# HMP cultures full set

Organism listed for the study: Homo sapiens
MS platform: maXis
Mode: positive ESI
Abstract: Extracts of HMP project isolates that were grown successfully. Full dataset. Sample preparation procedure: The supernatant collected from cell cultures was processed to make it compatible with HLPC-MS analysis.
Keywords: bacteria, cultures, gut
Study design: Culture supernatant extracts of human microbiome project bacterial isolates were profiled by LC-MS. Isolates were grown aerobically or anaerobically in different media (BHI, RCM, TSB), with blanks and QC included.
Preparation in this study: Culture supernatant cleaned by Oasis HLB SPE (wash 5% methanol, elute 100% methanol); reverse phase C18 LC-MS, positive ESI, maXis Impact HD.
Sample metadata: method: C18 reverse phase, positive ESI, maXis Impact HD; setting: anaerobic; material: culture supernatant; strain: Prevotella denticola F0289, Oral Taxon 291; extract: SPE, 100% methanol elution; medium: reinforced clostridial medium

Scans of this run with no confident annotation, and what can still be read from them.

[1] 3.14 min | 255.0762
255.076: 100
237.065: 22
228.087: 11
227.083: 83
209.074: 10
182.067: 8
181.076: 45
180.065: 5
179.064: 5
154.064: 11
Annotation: Composition C14H11N2O3+; not identified further. A better scan would help confirm this.

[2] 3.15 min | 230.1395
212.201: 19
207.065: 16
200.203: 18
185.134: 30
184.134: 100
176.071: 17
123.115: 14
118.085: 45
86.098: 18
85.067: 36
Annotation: C11H20NO4+; most likely C11H19NO4 as [M+H]+. No structure assigned.

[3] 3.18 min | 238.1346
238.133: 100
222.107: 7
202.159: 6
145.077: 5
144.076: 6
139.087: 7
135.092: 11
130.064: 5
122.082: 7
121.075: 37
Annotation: Tentative composition C15H16N3+. The call may need more than this one scan. Estimated probability 0.66.
Annotated peaks: 121.075: C7H9N2+; 122.082: C7H10N2+•; 130.064: C9H8N+; 135.092: C8H11N2+; 238.133: C15H16N3+ precursor

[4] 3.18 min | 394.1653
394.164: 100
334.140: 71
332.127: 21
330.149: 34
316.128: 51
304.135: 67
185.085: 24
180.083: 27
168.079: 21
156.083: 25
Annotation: Tentative composition C23H24NO5+. A better scan would help confirm this. Estimated probability 0.82.
Annotated peaks: 168.079: C12H10N+; 304.135: C20H18NO2+; 316.128: C18H20O5+•; 330.149: C22H20NO2+; 332.127: C21H18NO3+; 334.140: C21H20NO3+; 394.164: C23H24NO5+ precursor

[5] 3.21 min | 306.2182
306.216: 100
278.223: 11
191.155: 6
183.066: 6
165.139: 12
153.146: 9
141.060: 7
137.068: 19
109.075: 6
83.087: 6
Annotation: Precursor loses CO to 278.223. Small ions: 165.139 C10H17N2+.

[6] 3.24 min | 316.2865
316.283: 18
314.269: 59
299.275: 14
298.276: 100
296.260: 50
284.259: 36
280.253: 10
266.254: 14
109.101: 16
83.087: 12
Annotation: Composition C18H38NO3+; not identified further. A better scan would help confirm this.

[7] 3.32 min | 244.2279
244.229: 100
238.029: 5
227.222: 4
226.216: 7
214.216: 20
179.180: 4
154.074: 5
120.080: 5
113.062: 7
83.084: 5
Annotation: Precursor loses H2O to 226.216, CH2O to 214.216. Small ions: 83.084 C6H11+.

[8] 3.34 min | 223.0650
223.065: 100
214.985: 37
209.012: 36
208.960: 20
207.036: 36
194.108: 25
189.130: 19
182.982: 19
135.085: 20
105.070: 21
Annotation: Reads as siloxane background ion. A better scan would help confirm this. Estimated probability 0.91.

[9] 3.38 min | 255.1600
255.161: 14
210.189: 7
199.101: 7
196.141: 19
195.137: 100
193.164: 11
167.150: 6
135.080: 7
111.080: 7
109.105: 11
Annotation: Tentative composition C14H23O4+. Estimated probability 0.61.
Annotated peaks: 111.080: C7H11O+; 135.080: C9H11O+; 195.137: C12H19O2+; 255.161: C14H23O4+ precursor

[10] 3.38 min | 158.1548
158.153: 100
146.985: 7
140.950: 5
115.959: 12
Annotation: Tentative composition C9H20NO+. A better scan would help confirm this.

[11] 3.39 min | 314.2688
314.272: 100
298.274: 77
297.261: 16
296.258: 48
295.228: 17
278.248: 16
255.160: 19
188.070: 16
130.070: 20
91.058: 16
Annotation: Precursor loses H2O to 296.258, 2 H2O to 278.248. Candidate ion formulas, none certain: C18H36NO3+ (score 0.94, explains 41%). Top candidate: [M+H]+ of C18H35NO3. If C18H36NO3+: peaks explained: 296.258 C18H34NO2+, 278.248 C18H32NO+.

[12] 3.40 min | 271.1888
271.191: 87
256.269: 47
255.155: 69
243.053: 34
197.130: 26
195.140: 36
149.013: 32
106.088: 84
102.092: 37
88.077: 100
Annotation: Not annotated.

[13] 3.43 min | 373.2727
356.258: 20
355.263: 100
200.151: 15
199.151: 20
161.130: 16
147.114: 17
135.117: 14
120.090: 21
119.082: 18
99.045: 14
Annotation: Composition C24H37O3+; not identified further. Some main peaks are unassigned, so the spectrum may be mixed.

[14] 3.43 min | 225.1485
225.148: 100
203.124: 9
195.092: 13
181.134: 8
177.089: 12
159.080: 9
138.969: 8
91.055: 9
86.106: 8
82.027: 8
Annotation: Tentative composition C13H21O3+.

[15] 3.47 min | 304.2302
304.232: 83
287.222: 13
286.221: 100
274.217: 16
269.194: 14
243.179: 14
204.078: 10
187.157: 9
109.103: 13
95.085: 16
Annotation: Tentative composition C16H34NO2S+. A better scan would help confirm this. Estimated probability 0.77.
Annotated peaks: 95.085: C7H11+; 243.179: C14H27OS+; 269.194: C16H29OS+; 274.217: C15H32NOS+; 286.221: C16H32NOS+; 304.232: C16H34NO2S+ precursor

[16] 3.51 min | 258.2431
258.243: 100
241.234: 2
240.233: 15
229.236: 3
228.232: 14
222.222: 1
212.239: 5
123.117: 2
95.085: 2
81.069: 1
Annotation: C15H32NO2+; most likely C15H31NO2 as [M+H]+. No structure assigned. Estimated probability 0.86.
Annotated peaks: 81.069: C6H9+; 95.085: C7H11+; 123.117: C9H15+; 222.222: C15H28N+; 228.232: C14H30NO+; 240.233: C15H30NO+; 258.243: C15H32NO2+ precursor

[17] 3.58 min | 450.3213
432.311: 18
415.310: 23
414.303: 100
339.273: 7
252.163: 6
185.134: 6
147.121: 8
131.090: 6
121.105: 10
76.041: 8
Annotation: Composition C26H44NO5+; not identified further.

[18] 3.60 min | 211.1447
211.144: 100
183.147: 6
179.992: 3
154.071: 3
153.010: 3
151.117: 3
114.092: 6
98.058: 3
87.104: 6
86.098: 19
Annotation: Tentative composition C11H19N2O2+.

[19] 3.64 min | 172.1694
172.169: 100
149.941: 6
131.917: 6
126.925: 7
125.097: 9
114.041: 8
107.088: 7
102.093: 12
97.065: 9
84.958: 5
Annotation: Tentative composition C10H22NO+.

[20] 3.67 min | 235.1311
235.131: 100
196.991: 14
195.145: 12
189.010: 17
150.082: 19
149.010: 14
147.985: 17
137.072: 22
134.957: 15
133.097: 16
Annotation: Composition C12H20NaO3+; not identified further. Another ion of the same compound would help confirm this.

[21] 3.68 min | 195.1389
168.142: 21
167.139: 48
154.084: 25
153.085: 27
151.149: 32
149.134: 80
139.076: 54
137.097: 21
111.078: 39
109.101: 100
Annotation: Tentative composition C12H19O2+.

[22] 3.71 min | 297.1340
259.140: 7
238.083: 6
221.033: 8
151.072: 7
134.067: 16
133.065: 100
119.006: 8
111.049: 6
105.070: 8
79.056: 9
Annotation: C15H21O6+; most likely C15H20O6 as [M+H]+. No structure assigned. A better scan would help confirm this. Estimated probability 0.74.
Annotated peaks: 105.070: C8H9+; 133.065: C9H9O+

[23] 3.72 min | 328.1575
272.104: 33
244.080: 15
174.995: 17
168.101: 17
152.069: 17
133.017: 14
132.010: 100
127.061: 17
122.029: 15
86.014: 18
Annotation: No annotation.

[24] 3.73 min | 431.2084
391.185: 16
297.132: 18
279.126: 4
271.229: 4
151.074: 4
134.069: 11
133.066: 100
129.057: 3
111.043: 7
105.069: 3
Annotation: C24H31O7+; most likely C24H30O7 as [M+H]+. No structure assigned. Likely class: Benzene and substituted derivatives. Estimated probability 0.89.
Annotated peaks: 111.043: C6H7O2+; 133.066: C9H9O+; 297.132: C15H21O6+

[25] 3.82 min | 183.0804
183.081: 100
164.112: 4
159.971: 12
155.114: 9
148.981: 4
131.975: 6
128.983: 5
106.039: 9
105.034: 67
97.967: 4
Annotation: C13H11O+; most likely C13H10O as [M+H]+. No structure assigned. Estimated probability 0.89.
Ranked candidates for C13H10O [M+H]+: Benzophenone, O=C(c1ccccc1)c1ccccc1, p=43%; Atractylodin, CC=CC#CC#CC=Cc1ccco1, p=4%; something else, p=53%
Annotated peaks: 105.034: C7H5O+; 183.081: C13H11O+ precursor

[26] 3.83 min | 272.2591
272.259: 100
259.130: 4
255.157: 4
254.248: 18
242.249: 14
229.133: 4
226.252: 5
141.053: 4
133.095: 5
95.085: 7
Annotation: C16H34NO2+; most likely C16H33NO2 as [M+H]+. No structure assigned.

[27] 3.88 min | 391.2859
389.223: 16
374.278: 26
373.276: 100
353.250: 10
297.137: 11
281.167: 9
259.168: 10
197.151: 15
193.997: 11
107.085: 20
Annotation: C24H39O4+; most likely C24H38O4 as [M+H]+. No structure assigned.

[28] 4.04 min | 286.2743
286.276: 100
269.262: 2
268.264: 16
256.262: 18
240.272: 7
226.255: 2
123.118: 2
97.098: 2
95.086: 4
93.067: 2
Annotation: C17H36NO2+; most likely C17H35NO2 as [M+H]+. No structure assigned. Estimated probability 0.89.
Ranked candidates for C17H35NO2 [M+H]+: 3-dehydro-15-methylhexadecasphinganine, CC(C)CCCCCCCCCCCC(=O)C(N)CO, p=15%; something else, p=85%
Annotated peaks: 95.086: C7H11+; 123.118: C9H15+; 256.262: C16H34NO+; 268.264: C17H34NO+; 286.276: C17H36NO2+ precursor

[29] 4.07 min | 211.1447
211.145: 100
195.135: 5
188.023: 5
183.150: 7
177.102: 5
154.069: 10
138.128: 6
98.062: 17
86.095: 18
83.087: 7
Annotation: [M+H]+ of C11H18N2O2; a weak lead is Cyclo(proline-leucine), CC(C)CC1NC(=O)C2CCCN2C1=O or something close to it.

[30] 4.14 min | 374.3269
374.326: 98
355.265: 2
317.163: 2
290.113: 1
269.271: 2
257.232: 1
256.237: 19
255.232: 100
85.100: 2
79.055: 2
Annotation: Likely bis(2-hydroxyethyl)-methyl-(2-tetradecanoyloxyethyl)azanium, CCCCCCCCCCCCCC(=O)OCC[N+](C)(CCO)CCO or a close isomer (C21H44NO4, [M]+). Estimated probability 0.73.
Ranked candidates for C21H44NO4 [M]+: bis(2-hydroxyethyl)-methyl-(2-tetradecanoyloxyethyl)azanium, CCCCCCCCCCCCCC(=O)OCC[N+](C)(CCO)CCO, p=73%; something else, p=27%
Annotated peaks: 255.232: C16H31O2+; 374.326: C21H44NO4+ precursor
